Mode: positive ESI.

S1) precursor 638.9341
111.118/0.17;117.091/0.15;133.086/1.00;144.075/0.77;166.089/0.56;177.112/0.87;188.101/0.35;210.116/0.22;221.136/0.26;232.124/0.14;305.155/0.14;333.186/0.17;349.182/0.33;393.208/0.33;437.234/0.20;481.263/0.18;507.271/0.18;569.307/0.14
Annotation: By mass alone: 111.118 C8H15+. Eluted at 607 s.

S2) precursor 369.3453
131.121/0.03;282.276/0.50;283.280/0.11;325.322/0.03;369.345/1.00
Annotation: [M+H]+ of C22H44N2O2; a weak lead is N-(2-morpholin-4-ylethyl)hexadecanamide, CCCCCCCCCCCCCCCC(=O)NCCN1CCOCC1 or something close to it. Eluted at 459 s.
Possible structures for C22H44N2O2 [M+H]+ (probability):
- N-(2-morpholin-4-ylethyl)hexadecanamide, CCCCCCCCCCCCCCCC(=O)NCCN1CCOCC1: 52%
- none of these: 48%
Assigned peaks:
- 282.276 = C18H36NO+ loss of C4H9NO
- 325.322 = C20H41N2O+ loss of C2H4O
- 369.345 = C22H45N2O2+ (precursor)

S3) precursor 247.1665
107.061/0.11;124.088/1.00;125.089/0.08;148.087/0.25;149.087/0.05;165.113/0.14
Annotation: Tentative composition C12H19N6+. Eluted at 965 s.
Assigned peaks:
- 107.061 = C6H7N2+ loss of C6H12N4
- 124.088 = C6H10N3+ loss of C6H9N3
- 148.087 = C8H10N3+ loss of C4H9N3
- 165.113 = C8H13N4+ loss of C4H6N2

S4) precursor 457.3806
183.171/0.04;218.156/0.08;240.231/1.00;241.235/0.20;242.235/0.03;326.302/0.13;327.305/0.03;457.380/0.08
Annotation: Formula candidates: C29H49N2O2+ 0.10. Eluted at 461 s.

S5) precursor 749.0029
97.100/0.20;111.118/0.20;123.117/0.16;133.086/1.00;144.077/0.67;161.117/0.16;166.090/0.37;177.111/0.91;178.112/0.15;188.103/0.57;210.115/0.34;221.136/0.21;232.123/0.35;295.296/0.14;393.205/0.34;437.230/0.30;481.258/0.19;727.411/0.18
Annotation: By mass alone: 123.117 C9H15+, 111.118 C8H15+, 97.100 C7H13+. Eluted at 598 s.

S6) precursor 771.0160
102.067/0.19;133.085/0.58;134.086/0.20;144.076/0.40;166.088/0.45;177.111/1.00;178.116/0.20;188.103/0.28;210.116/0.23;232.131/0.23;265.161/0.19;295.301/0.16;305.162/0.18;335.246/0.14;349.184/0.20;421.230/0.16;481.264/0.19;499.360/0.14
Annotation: Not annotated. Eluted at 597 s.

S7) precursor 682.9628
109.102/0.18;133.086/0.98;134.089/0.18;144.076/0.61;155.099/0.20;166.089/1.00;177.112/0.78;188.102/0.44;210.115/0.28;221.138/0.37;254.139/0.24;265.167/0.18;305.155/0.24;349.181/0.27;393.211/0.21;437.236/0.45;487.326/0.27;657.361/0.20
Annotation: By mass alone: 109.102 C8H13+. Eluted at 603 s.

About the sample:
Source given for the study: Homo sapiens
Acquired on: maXis
Material: child mattress dust
Health: no asthma
Dataset: Mattress Dust
Keywords: asthma
MassIVE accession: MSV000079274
